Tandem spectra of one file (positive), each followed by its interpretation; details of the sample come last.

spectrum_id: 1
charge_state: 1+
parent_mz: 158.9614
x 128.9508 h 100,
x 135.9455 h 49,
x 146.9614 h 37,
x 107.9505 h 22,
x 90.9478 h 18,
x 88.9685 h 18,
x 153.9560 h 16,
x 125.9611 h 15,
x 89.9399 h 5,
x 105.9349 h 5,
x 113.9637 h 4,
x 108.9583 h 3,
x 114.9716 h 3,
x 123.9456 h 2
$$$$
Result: Likely inorganic or metal-containing ion. Observed at 13.4 min.

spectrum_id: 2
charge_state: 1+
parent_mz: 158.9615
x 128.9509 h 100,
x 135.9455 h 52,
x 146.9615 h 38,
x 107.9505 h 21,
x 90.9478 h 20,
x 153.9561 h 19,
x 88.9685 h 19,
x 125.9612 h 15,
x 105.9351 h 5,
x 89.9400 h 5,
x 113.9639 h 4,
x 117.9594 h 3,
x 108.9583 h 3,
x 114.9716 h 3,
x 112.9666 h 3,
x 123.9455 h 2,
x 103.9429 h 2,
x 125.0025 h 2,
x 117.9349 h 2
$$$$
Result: Likely inorganic or metal-containing ion. Observed at 13.2 min.

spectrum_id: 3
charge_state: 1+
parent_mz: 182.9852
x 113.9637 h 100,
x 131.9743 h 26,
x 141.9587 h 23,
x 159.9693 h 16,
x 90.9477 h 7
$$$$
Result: Likely inorganic or metal-containing ion. Observed at 13.3 min.

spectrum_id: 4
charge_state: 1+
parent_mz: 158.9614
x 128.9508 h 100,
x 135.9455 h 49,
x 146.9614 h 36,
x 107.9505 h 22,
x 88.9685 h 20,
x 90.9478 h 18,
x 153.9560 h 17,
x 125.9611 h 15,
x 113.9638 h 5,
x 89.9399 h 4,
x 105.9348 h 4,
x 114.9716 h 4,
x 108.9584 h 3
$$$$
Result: Likely inorganic or metal-containing ion. Observed at 13.3 min.

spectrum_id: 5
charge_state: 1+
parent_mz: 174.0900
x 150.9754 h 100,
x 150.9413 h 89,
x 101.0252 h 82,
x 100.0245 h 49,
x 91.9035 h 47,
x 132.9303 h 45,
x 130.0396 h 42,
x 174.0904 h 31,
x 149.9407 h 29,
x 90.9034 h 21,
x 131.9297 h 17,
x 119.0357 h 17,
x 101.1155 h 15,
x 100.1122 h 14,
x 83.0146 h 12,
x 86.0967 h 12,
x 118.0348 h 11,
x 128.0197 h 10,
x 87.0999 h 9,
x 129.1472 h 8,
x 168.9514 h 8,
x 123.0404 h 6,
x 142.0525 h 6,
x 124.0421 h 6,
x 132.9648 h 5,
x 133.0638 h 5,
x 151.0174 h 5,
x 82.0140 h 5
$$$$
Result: Low-mass fragments fit 119.0357 C5H3N4+, 100.1122 C6H14N+, 86.0967 C5H12N+. No formula scored well. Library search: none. Observed at 13.1 min.

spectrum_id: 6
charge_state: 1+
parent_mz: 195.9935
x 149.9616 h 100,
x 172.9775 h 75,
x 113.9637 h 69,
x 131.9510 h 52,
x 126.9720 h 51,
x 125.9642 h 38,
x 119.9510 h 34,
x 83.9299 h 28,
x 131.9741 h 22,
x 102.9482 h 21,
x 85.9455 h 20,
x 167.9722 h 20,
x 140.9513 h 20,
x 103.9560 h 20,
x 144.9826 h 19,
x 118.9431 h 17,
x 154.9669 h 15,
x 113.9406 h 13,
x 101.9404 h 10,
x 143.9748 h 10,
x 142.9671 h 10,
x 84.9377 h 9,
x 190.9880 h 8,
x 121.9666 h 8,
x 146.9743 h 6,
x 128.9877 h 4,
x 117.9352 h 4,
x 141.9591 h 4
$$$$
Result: Likely inorganic or metal-containing ion. Observed at 13.2 min.

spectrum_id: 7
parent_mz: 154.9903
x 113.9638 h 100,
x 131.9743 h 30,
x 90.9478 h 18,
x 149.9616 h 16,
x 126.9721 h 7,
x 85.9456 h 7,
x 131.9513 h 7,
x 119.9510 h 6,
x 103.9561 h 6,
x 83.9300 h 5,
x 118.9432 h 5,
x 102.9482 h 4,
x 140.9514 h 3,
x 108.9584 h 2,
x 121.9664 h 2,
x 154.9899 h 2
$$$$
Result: Likely inorganic or metal-containing ion. Observed at 13.2 min.

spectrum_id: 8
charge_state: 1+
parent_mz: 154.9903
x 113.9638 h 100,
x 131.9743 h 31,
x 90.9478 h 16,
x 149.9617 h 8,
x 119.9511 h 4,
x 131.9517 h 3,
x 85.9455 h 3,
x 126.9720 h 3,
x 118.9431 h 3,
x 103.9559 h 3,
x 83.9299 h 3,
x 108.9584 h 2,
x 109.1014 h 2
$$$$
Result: Likely inorganic or metal-containing ion. Observed at 13.3 min.

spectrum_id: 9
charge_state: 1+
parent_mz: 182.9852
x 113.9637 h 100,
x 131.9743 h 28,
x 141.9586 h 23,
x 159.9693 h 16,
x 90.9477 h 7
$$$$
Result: Likely inorganic or metal-containing ion. Observed at 13.4 min.

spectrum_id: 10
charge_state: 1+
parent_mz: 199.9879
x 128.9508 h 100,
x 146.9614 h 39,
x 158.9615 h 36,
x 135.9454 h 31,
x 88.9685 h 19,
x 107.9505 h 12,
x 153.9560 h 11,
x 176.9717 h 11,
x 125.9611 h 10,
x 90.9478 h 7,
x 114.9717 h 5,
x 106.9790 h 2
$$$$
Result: Likely inorganic or metal-containing ion. Observed at 13.3 min.

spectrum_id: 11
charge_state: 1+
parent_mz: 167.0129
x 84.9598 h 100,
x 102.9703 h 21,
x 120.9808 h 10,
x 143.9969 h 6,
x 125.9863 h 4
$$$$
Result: Likely inorganic or metal-containing ion. Observed at 13.3 min.

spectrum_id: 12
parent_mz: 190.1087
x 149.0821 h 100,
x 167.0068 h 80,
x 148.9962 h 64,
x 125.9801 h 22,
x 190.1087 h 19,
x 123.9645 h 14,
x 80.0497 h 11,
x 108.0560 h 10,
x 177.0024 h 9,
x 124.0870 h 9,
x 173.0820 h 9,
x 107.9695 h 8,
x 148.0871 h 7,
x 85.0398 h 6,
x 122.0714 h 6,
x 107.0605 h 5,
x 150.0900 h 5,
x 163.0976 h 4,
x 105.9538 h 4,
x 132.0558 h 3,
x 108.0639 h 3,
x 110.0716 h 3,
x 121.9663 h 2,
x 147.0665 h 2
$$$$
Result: Composition C9H12N5+; not identified further. A better scan would help confirm this. Some main peaks are unassigned, so the spectrum may be mixed. Observed at 13.1 min.

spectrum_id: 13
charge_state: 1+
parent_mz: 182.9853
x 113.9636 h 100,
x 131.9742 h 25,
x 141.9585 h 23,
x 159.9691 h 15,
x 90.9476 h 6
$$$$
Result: Likely inorganic or metal-containing ion. Observed at 13.2 min.

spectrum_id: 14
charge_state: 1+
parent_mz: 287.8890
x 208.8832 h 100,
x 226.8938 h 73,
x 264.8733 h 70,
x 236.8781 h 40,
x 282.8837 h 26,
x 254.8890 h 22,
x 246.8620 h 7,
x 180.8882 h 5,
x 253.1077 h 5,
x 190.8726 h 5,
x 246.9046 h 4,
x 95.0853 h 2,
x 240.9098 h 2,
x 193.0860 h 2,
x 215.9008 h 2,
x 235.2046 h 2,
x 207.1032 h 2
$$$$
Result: Likely inorganic or metal-containing ion. Observed at 13.2 min.

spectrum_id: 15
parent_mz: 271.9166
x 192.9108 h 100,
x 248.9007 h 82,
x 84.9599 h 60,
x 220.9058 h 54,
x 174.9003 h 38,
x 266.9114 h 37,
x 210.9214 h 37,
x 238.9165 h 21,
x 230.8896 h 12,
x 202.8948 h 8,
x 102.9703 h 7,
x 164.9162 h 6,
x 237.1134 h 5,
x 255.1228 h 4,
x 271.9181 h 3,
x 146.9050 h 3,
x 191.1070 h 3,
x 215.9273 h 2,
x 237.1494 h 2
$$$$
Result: Likely inorganic or metal-containing ion. Observed at 13.3 min.

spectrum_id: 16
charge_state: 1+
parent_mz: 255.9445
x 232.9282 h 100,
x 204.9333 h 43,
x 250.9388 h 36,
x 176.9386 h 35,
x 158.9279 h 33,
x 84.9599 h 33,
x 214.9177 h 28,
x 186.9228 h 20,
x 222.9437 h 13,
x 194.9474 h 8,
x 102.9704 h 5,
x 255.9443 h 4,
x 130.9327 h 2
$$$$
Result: Likely inorganic or metal-containing ion. Observed at 13.2 min.

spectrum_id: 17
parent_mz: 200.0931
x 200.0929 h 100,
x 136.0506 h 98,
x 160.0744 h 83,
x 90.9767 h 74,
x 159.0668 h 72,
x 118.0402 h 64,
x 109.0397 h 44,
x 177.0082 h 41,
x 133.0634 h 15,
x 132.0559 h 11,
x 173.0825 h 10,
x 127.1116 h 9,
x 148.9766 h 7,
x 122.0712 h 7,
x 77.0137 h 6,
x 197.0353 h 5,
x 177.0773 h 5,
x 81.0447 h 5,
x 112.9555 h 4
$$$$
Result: Assigned ions: 173.0825 C9H9N4+, 159.0668 C8H7N4+, 132.0559 C7H6N3+, 122.0712 C6H8N3+, 118.0402 C6H4N3+, 77.0137 C4HN2+. Composition C10H10N5+; not identified further. Observed at 13.1 min.

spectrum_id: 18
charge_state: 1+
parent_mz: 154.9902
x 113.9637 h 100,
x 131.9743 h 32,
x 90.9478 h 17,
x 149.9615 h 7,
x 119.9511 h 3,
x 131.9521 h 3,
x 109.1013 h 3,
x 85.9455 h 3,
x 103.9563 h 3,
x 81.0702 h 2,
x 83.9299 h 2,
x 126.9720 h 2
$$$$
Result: Likely inorganic or metal-containing ion. Observed at 13.4 min.

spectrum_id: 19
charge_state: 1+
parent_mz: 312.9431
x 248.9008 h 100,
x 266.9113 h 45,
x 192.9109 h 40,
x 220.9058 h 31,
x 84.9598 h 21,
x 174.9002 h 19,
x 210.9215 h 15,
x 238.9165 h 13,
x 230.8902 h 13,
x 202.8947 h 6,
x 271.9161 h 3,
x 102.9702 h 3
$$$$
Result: Likely inorganic or metal-containing ion. Observed at 13.3 min.

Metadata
Source given for the study: environmental samples
Acquired on: Q Exactive
Study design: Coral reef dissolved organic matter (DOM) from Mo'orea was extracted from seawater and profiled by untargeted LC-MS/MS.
Setting: coral reef, Mo'orea
Method: Q Exactive LC-MS/MS, PPL extract
Material: seawater DOM (PPL extract)
Study: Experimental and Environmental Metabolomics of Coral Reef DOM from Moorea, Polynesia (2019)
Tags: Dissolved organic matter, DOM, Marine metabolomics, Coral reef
